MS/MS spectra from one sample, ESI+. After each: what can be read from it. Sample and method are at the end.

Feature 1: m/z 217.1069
83.0497 6 C5H7O+
89.0604 15 C4H9O2+
101.0603 15 C5H9O2+
111.0445 63 C6H7O2+
129.0546 26 C6H9O3+ loss of C4H8O2
130.1669 3
155.0703 90 C8H11O3+ loss of C2H6O2
173.0808 97 C8H13O4+ loss of C2H4O
183.9645 3
199.0966 15 C10H15O4+ loss of H2O
217.1068 100 C10H17O5+ precursor
Result: [M+H]+ of C10H16O5; best candidate, uncertain: Lactone G (AA-DEG), O=C1CCCCC(=O)OCCOCCO1. Estimated probability 0.62. Elutes at 1101 s.
Structure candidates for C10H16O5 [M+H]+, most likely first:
- Lactone G (AA-DEG), O=C1CCCCC(=O)OCCOCCO1: 62%
- none of these: 38%

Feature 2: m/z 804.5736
56.0504 16
67.0551 11 C5H7+
69.0707 17 C5H9+
81.0705 15 C6H9+
83.0861 16 C6H11+
86.0969 6
93.0705 5 C7H9+
95.0860 19 C7H11+
96.0893 6
97.1017 10 C7H13+
104.0710 100
105.0743 17
109.1015 9 C8H13+
121.1014 10 C9H13+
135.1169 8 C10H15+
184.0733 40
237.0792 32 C15H11NO2+•
238.0801 9
239.0760 9
603.5343 9
604.5380 13
605.5413 60 C38H71NO4+•
Result: Ion formula probably C43H83NO10P+. Estimated probability 0.83. Elutes at 1102 s.

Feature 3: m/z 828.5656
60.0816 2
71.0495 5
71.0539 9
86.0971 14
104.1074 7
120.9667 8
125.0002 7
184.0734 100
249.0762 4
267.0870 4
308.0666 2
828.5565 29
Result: Fragments with one fitting formula: 104.1074 C5H14NO+, 86.0971 C5H12N+, 71.0495 C4H7O+. Elutes at 1103 s.

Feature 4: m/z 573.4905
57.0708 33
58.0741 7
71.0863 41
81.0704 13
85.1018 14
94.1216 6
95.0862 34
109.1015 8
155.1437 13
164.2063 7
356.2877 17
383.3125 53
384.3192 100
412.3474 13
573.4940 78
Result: Fragments with one fitting formula: 155.1437 C10H19O+, 109.1015 C8H13+, 95.0862 C7H11+, 85.1018 C6H13+, 81.0704 C6H9+, 71.0863 C5H11+. Elutes at 1104 s.

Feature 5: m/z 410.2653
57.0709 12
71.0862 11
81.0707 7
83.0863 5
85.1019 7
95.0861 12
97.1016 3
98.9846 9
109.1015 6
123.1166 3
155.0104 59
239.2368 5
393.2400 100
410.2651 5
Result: Composition C19H41NO6P+; not identified further. Elutes at 1104 s.

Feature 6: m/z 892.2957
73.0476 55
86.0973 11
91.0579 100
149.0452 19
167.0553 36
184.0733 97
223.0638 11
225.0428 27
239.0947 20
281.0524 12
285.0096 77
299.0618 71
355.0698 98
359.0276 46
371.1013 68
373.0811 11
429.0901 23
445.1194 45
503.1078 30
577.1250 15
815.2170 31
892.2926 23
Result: Fragments with one fitting formula: 149.0452 C5H9O5+, 86.0973 C5H12N+. Elutes at 1105 s.

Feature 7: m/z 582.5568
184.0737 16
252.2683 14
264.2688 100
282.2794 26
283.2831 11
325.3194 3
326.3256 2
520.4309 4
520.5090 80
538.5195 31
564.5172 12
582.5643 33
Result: Candidate ion formulas, none certain: C35H72N3O3+ 0.09. Elutes at 1106 s.

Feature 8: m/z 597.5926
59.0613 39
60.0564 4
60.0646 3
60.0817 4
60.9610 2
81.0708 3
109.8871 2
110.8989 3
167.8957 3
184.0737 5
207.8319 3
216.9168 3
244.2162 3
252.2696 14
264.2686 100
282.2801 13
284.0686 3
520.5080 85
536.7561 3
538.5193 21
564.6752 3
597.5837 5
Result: Ion formula probably C37H77N2O3+. Elutes at 1107 s.

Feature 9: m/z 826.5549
60.0816 3
71.0944 3
71.0987 7
86.0971 14 C5H12N+
104.1076 5 C5H14NO+
120.9665 3
125.0000 6
184.0734 100
185.0773 4
Result: Ion formula probably C43H82NNaO10P+. This scan alone may not settle the call. Estimated probability 0.67. Elutes at 1108 s.

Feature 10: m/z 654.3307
57.0707 7 C4H9+
79.9162 2
124.9977 3
184.0739 17
237.0795 18 C15H11NO2+•
294.8072 3
337.0250 19 C11H15O8P2+
393.0873 28 C15H23O8P2+
463.4286 3
469.1174 12
522.8544 4
525.1804 49 C25H35O8P2+
542.3806 4
581.2433 39 C29H43O8P2+ loss of C4H11N
637.3057 100 C33H51O8P2+ loss of NH3
654.3293 7 C33H54NO8P2+ precursor
Result: Likely formula C33H50O8P2 ([M+NH4]+, ion C33H54NO8P2+). Estimated probability 0.75. Elutes at 1109 s.
Structure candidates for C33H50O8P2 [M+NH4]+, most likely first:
- CC(C)(C)c1ccc(OP2(=O)OCC3(CO2)COP(=O)(Oc2ccc(C(C)(C)C)cc2C(C)(C)C)OC3)c(C(C)(C)C)c1: 36%
- none of these: 64%

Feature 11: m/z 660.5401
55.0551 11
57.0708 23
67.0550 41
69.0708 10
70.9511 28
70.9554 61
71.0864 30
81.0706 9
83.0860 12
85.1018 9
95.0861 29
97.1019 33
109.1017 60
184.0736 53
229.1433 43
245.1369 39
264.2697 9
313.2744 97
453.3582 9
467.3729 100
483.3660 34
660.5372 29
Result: Fragments with one fitting formula: 109.1017 C8H13+, 97.1019 C7H13+, 95.0861 C7H11+, 85.1018 C6H13+, 83.0860 C6H11+, 81.0706 C6H9+, 71.0864 C5H11+, 69.0708 C5H9+, 67.0550 C5H7+, 55.0551 C4H7+. Elutes at 1109 s.

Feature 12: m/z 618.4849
67.0549 3
69.0707 9 C5H9+
83.0861 4
85.1021 2
86.0971 24 C5H12N+
93.0704 5 C7H9+
95.0858 4 C7H11+
97.1017 3
104.1074 45 C5H14NO+
133.0001 2
184.0736 5
217.9005 2
264.2687 100 C18H34N+
268.2602 2
280.2655 4
296.2922 2
386.0486 2
472.0174 3
502.4989 10
520.5085 26
585.9000 3
600.4752 72 C34H67NO5P+ loss of H2O
Result: Probably CerP 34:1;O2, C34H68NO6P, as [M+H]+. Estimated probability 0.74. Elutes at 1109 s.

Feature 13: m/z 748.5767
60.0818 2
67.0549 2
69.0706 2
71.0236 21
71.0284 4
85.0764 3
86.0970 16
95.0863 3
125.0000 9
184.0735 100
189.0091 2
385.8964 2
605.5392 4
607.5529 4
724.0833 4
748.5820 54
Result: Fragments with one fitting formula: 86.0970 C5H12N+, 71.0236 C2H3N2O+. Elutes at 1110 s.

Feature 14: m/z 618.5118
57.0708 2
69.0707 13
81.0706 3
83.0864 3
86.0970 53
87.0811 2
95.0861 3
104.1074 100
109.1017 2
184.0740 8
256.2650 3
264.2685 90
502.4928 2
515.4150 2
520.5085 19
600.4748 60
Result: Fragments with one fitting formula: 104.1074 C5H14NO+, 86.0970 C5H12N+, 69.0707 C5H9+. Elutes at 1110 s.

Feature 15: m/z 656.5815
57.0707 12 C4H9+
67.0550 5 C5H7+
71.0862 21 C5H11+
81.0705 21 C6H9+
83.0862 6 C6H11+
85.1018 11 C6H13+
95.0860 24 C7H11+
97.1017 11 C7H13+
109.1018 13 C8H13+
111.1169 5 C8H15+
123.1175 4
137.1327 5 C10H17+
155.1432 13 C10H19O+
184.0734 4
245.2272 3
341.3055 50 C21H41O3+
355.2840 33
510.0198 3
513.9179 3
621.5460 100 C39H73O5+ loss of H2O + NH3
639.3084 3
639.5568 13 C39H75O6+ loss of NH3
Result: Ion formula probably C39H78NO6+. Elutes at 1111 s.

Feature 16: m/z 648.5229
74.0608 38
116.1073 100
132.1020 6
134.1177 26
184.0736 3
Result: Fragments with one fitting formula: 134.1177 C6H16NO2+, 116.1073 C6H14NO+, 74.0608 C3H8NO+. Candidate ion formulas, none certain: C36H74NO6S+ 0.10. Elutes at 1111 s.

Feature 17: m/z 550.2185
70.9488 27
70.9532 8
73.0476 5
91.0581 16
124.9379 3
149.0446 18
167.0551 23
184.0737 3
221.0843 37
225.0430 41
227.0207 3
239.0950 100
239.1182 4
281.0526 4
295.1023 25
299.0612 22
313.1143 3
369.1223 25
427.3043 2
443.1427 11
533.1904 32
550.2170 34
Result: Likely siloxane background ion. Estimated probability 0.95. Elutes at 1112 s.

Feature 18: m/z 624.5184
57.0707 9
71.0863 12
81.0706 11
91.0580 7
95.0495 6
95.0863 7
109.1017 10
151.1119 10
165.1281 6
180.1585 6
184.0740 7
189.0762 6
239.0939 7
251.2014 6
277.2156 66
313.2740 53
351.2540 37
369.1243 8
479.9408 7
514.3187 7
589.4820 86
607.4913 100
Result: Composition C37H70NO6+; not identified further. This scan alone may not settle the call. Elutes at 1112 s.

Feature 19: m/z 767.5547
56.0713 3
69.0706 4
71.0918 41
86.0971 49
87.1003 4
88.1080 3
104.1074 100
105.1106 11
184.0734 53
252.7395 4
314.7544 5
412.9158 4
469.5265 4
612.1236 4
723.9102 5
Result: Fragments with one fitting formula: 104.1074 C5H14NO+, 86.0971 C5H12N+. Elutes at 1113 s.

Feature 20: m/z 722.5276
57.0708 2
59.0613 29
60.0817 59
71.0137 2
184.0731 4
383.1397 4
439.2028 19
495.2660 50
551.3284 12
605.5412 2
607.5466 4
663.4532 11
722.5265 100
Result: Fragments with one fitting formula: 60.0817 C3H10N+, 59.0613 C2H7N2+. Elutes at 1113 s.

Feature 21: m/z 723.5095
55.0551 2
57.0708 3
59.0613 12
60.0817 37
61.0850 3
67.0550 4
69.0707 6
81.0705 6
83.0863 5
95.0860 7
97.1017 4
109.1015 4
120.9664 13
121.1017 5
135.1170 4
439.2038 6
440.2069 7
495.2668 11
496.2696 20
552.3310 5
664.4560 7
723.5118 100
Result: Fragments with one fitting formula: 135.1170 C10H15+, 121.1017 C9H13+, 109.1015 C8H13+, 97.1017 C7H13+, 95.0860 C7H11+, 83.0863 C6H11+, 81.0705 C6H9+, 69.0707 C5H9+, 67.0550 C5H7+, 60.0817 C3H10N+, 59.0613 C2H7N2+, 57.0708 C4H9+, 55.0551 C4H7+. Elutes at 1115 s.

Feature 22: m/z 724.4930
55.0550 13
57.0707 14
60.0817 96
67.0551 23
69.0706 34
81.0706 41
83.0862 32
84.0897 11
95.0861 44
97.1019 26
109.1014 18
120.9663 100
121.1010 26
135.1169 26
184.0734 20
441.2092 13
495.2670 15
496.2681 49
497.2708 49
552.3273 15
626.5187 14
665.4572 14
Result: Losses from the precursor: H3PO4 to 626.5187. Fragments with one fitting formula: 135.1169 C10H15+, 121.1010 C9H13+, 109.1014 C8H13+, 97.1019 C7H13+, 95.0861 C7H11+, 83.0862 C6H11+, 81.0706 C6H9+, 69.0706 C5H9+, 67.0551 C5H7+, 60.0817 C3H10N+, 57.0707 C4H9+, 55.0550 C4H7+. Elutes at 1117 s.

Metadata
MS platform: Q Exactive
Sample metadata: method: reverse phase LC, Q Exactive, positive mode; run type: standard; material: lipid standard mix
Study: MetaboLights MTBLS378 - GNPS FDR-controlled metabolite annotation for high-resolution imaging mass spectrometry imaging MS (LC-MS assay)
